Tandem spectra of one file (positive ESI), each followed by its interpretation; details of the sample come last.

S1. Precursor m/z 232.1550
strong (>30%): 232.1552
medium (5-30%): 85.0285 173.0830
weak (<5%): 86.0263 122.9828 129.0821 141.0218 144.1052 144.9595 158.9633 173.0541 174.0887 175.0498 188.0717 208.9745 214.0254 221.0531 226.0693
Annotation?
Composition C11H22NO4+; not identified further. A better scan would help confirm this. Eluted at 76 s.
Peaks: 232.1552 = C11H22NO4+ (precursor); 85.0285 = C4H5O2+

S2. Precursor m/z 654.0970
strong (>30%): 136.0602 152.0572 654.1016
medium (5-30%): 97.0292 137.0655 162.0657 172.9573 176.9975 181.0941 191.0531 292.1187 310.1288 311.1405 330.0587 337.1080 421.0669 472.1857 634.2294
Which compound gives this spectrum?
Small ions: 97.0292 C5H5O2+. Eluted at 54 s.

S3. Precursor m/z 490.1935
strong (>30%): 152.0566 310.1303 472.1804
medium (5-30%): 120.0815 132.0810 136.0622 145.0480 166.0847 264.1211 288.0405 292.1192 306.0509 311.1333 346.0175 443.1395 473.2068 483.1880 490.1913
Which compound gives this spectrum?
Ion formula probably C21H32NO12+. A better scan would help confirm this. Eluted at 52 s.
Peaks: 490.1913 = C21H32NO12+ (precursor); 472.1804 = C21H30NO11+; 346.0175 = C12H10O12+•; 292.1192 = C15H18NO5+; 264.1211 = C14H18NO4+; 132.0810 = C9H10N+; 120.0815 = C8H10N+

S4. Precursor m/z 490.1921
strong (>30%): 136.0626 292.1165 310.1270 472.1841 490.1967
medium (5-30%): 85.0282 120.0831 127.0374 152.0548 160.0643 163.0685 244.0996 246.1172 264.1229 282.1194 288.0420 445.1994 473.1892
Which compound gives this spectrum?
Ion formula probably C21H32NO12+. Eluted at 56 s.

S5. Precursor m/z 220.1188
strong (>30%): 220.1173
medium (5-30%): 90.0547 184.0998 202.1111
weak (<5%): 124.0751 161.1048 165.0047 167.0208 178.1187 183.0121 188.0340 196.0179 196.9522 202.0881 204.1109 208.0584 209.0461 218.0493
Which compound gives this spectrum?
Tentatively pantothenic acid, CC(C)(CO)C(O)C(=O)NCCC(=O)O or a related isomer (C9H17NO5, [M+H]+). Eluted at 65 s.

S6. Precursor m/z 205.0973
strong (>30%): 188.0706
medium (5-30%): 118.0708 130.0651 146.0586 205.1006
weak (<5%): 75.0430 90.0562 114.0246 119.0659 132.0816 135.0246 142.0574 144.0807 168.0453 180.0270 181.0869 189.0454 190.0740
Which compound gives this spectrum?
Likely 2-(1H-indol-3-ylmethylamino)acetic acid, O=C(O)CNCc1c[nH]c2ccccc12 (C11H12N2O2, [M+H]+). Eluted at 82 s.
Peaks: 188.0706 = C11H10NO2+; 144.0807 = C10H10N+; 132.0816 = C9H10N+ (*Cc1c[nH]c2ccccc12); 130.0651 = C9H8N+ indolylmethyl (quinolinium); 75.0430 = C3H7O2+
Possible structures for C11H12N2O2 [M+H]+ (probability): 2-(1H-indol-3-ylmethylamino)acetic acid, O=C(O)CNCc1c[nH]c2ccccc12: 0.71; Tryptophan, NC(Cc1c[nH]c2ccccc12)C(=O)O: 0.10; something else: 0.19

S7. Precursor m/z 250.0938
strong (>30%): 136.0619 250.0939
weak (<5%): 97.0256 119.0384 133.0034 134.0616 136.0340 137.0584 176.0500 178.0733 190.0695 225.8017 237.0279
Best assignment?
Composition C10H12N5O3+; not identified further. Eluted at 61 s.
Peaks: 250.0939 = C10H12N5O3+ (precursor); 136.0619 = C5H6N5+
Possible structures (probability): Adenosine, Nc1ncnc2c1ncn2C1OC(CO)C(O)C1O as [M+H-H2O]+: 0.30; Nc1ncnc2c1ncn2C1OC(CO)=CC1O as [M+H]+: 0.07; 5-(6-aminopurin-9-yl)-3-hydroxyoxolane-2-carbaldehyde, Nc1ncnc2c1ncn2C1CC(O)C(C=O)O1 as [M+H]+: 0.05; something else: 0.58

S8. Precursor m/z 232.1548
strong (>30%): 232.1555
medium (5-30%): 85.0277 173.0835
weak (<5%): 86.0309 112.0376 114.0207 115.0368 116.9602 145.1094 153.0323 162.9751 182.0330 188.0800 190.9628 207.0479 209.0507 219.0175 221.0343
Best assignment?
Composition C11H22NO4+; not identified further. Eluted at 56 s.

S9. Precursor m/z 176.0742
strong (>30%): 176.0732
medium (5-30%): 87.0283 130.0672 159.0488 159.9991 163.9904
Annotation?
Composition C7H14NO2S+; not identified further. A better scan would help confirm this. Eluted at 59 s.

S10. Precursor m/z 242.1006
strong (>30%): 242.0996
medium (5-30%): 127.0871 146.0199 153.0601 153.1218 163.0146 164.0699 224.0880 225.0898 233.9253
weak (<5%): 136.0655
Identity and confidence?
Composition C9H17NNaO5+; not identified further. This ion alone may not settle the call. Eluted at 73 s.

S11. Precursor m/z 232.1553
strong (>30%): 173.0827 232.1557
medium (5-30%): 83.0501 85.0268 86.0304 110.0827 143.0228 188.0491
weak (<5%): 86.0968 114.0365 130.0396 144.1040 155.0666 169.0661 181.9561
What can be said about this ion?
Composition C11H22NO4+; not identified further. A better scan would help confirm this. Eluted at 80 s.

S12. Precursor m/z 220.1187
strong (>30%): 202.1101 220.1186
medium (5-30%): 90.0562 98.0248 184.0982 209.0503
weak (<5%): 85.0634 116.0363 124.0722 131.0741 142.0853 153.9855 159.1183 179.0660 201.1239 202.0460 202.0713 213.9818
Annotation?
Composition C9H18NO5+; not identified further. A better scan would help confirm this. Eluted at 72 s.

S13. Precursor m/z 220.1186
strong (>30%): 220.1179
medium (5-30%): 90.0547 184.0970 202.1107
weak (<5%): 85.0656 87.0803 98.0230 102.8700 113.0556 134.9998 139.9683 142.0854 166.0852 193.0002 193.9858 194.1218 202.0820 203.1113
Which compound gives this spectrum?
Tentatively pantothenic acid, CC(C)(CO)C(O)C(=O)NCCC(=O)O (C9H17NO5, [M+H]+). Eluted at 69 s.
Peaks: 220.1179 = C9H18NO5+ (precursor); 184.0970 = C9H14NO3+; 166.0852 = C9H12NO2+; 142.0854 = C7H12NO2+; 98.0230 = C4H4NO2+; 90.0547 = C3H8NO2+; 87.0803 = C5H11O+; 85.0656 = C5H9O+
Possible structures for C9H17NO5 [M+H]+ (probability): pantothenic acid, CC(C)(CO)C(O)C(=O)NCCC(=O)O: 0.56; something else: 0.44

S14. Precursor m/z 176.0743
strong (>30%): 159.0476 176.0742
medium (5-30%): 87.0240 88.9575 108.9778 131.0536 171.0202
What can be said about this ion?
Ion formula probably C7H14NO2S+. A better scan would help confirm this. Eluted at 62 s.

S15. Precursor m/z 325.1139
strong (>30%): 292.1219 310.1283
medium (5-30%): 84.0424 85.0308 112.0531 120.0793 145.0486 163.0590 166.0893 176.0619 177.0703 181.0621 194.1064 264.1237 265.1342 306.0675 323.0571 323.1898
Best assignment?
Precursor loses C6H10O5 to 163.0590, C6H12O6 to 145.0486. Eluted at 52 s.

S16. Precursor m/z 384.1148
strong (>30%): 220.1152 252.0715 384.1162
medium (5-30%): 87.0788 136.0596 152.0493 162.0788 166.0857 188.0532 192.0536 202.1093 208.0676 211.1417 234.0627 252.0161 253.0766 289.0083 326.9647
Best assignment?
Likely S-N6-succinyladenosine, O=C(O)CC(Nc1ncnc2c1ncn2C1OC(CO)C(O)C1O)C(=O)O (C14H17N5O8, [M+H]+). Eluted at 50 s.
Peaks: 384.1162 = C14H18N5O8+ (precursor); 234.0627 = C9H8N5O3+; 202.1093 = C10H12N5+; 192.0536 = C9H8N2O3+•; 188.0532 = C5H8N4O4+•; 166.0857 = C9H12NO2+; 162.0788 = C9H10N2O+•; 152.0493 = C11H6N+; 136.0596 = C4H10NO4+
Possible structures for C14H17N5O8 [M+H]+ (probability): S-N6-succinyladenosine, O=C(O)CC(Nc1ncnc2c1ncn2C1OC(CO)C(O)C1O)C(=O)O: 0.79; something else: 0.21

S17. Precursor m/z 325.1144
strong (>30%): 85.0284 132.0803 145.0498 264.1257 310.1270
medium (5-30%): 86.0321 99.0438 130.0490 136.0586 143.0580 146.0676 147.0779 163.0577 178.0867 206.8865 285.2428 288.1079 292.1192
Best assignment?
Precursor loses C6H12O6 to 145.0498. Small ions: 132.0803 C9H10N+, 130.0490 C5H8NO3+, 85.0284 C4H5O2+. Eluted at 58 s.

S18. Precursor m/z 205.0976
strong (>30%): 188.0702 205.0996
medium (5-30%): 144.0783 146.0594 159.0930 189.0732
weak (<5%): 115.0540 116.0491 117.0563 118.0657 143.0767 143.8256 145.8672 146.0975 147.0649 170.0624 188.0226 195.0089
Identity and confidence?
Tentatively 2-(1H-indol-3-ylmethylamino)acetic acid, O=C(O)CNCc1c[nH]c2ccccc12 (C11H12N2O2, [M+H]+). A better scan would help confirm this. Eluted at 83 s.
Peaks: 188.0702 = C11H10NO2+; 146.0594 = C9H8NO+; 118.0657 = C8H8N+
Possible structures for C11H12N2O2 [M+H]+ (probability): 2-(1H-indol-3-ylmethylamino)acetic acid, O=C(O)CNCc1c[nH]c2ccccc12: 0.66; Tryptophan, NC(Cc1c[nH]c2ccccc12)C(=O)O: 0.09; something else: 0.25

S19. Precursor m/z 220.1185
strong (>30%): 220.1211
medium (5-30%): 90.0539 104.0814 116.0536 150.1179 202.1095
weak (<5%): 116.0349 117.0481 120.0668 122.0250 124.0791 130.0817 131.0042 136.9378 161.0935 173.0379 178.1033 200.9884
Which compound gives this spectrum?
Small ions: 116.0349 C4H6NO3+, 90.0539 C3H8NO2+. Eluted at 51 s.

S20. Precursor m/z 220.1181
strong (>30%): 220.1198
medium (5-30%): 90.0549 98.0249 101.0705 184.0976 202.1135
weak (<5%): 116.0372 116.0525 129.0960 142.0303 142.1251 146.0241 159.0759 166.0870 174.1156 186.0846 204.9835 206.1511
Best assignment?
Small ions: 159.0759 C6H11N2O3+, 101.0705 C4H9N2O+, 90.0549 C3H8NO2+. Eluted at 64 s.

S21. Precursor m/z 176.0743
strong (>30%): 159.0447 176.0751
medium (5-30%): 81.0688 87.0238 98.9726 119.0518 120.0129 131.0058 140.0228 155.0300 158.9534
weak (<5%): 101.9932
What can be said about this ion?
Ion formula probably C7H14NO2S+. Eluted at 61 s.

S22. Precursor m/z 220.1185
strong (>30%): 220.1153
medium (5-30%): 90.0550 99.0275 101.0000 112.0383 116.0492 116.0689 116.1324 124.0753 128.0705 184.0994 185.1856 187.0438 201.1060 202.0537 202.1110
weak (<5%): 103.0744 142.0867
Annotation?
Small ions: 142.0867 C7H12NO2+, 90.0550 C3H8NO2+. Eluted at 49 s.

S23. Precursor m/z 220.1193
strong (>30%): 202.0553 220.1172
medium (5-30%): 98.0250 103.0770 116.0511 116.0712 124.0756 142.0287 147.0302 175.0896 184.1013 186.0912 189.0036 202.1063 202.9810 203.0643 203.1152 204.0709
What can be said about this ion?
Composition C9H18NO5+; not identified further. A better scan would help confirm this. Eluted at 50 s.

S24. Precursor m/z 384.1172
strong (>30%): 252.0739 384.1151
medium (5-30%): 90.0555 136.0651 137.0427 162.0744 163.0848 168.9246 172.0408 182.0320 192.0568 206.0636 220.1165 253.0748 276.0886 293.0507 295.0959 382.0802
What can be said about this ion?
[M+H]+ of C14H17N5O8; probably S-N6-succinyladenosine, O=C(O)CC(Nc1ncnc2c1ncn2C1OC(CO)C(O)C1O)C(=O)O or a near isomer. Likely class: Purine nucleosides. Eluted at 51 s.
Peaks: 384.1151 = C14H18N5O8+ (precursor); 293.0507 = C11H9N4O6+; 182.0320 = C7H6N2O4+•; 90.0555 = C3H8NO2+
Possible structures for C14H17N5O8 [M+H]+ (probability): S-N6-succinyladenosine, O=C(O)CC(Nc1ncnc2c1ncn2C1OC(CO)C(O)C1O)C(=O)O: 0.45; something else: 0.55

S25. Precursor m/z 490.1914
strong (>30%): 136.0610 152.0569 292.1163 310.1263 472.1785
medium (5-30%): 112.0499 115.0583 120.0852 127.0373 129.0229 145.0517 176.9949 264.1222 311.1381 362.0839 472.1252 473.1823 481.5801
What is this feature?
Ion formula probably C21H32NO12+. A better scan would help confirm this. Eluted at 55 s.

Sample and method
Sample origin: Mus musculus
Acquired on: maXis
Study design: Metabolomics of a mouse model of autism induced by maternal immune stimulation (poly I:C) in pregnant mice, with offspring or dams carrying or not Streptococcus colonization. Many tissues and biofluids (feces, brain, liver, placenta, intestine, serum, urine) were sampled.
Treatment: poly I:C, Streptococcus
Material: fetal liver
Dataset: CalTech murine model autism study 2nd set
